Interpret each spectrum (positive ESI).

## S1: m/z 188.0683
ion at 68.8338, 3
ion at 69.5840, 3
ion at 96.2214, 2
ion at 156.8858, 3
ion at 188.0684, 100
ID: Composition C9H11NNaO2+; not identified further. Another ion of the same compound would help confirm this. Elutes at 201 s. Energy setting: 32.

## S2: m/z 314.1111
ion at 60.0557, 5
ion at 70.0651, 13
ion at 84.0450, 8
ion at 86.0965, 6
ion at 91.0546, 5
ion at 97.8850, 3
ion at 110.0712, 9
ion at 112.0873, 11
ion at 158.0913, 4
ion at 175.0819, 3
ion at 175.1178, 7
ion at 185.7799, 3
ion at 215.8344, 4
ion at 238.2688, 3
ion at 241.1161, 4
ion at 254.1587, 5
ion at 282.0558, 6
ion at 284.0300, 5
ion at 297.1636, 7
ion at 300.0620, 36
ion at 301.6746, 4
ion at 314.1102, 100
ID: Composition C14H17N3NaO4+; not identified further. Another ion of the same compound would help confirm this. Elutes at 198 s. Energy setting: 32.

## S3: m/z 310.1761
ion at 60.0447, 7 (C2H6NO+)
ion at 70.0653, 59 (C4H8N+)
ion at 74.0600, 4
ion at 83.0599, 4 (C4H7N2+)
ion at 84.0808, 11 (C5H10N+)
ion at 88.0393, 3
ion at 93.0448, 4
ion at 98.0605, 12 (C5H8NO+)
ion at 106.0498, 4 (C3H8NO3+)
ion at 110.0715, 71 (C5H8N3+)
ion at 116.0709, 19 (C5H10NO2+)
ion at 126.0550, 18 (C6H8NO2+)
ion at 129.1020, 6 (C6H13N2O+)
ion at 130.0659, 19 (C9H8N+)
ion at 132.0809, 6 (C9H10N+)
ion at 143.0448, 3
ion at 147.0762, 3
ion at 159.0922, 9 (C10H11N2+)
ion at 167.1183, 5 (C9H15N2O+)
ion at 181.1081, 4
ion at 195.1132, 16 (C10H15N2O2+)
ion at 206.0929, 9 (C10H12N3O2+)
ion at 213.1234, 100 (C10H17N2O3+ loss of C5H7NO)
ion at 241.1309, 4
ion at 253.0915, 8
ion at 274.1196, 4
ion at 304.8191, 3
ion at 310.1771, 56 (precursor)
ID: Tentatively Pro-Pro-Pro, O=C(O)C1CCCN1C(=O)C1CCCN1C(=O)C1CCCN1 or a related isomer (C15H23N3O4, [M+H]+). Likely class: Polypeptides. Confidence 0.68. The spectrum may be mixed. Elutes at 198 s. Energy setting: 32.
Chance of each structure for C15H23N3O4 [M+H]+: 0.68 Pro-Pro-Pro, O=C(O)C1CCCN1C(=O)C1CCCN1C(=O)C1CCCN1 | 0.32 not listed

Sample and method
MS platform: Thermo Q Exactive HF-X Orbitrap
Study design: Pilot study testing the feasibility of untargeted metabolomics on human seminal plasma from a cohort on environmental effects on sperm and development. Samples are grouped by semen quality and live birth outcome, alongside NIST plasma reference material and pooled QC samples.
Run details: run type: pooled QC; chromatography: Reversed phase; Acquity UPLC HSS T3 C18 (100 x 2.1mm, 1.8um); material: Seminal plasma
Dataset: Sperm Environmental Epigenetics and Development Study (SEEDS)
